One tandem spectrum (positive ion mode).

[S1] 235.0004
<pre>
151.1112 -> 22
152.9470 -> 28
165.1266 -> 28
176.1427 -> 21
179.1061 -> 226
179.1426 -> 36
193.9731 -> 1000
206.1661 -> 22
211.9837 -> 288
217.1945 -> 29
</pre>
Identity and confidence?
Formula candidates: C10H7N2OS2+ 0.09. Elutes at 2033 s.

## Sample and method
Source: Actinomycetes
Study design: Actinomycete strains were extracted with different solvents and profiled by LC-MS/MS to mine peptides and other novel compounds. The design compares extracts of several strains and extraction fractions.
Extract: ethyl acetate
Title: T ISH SEVEN STRAIN MODELLING
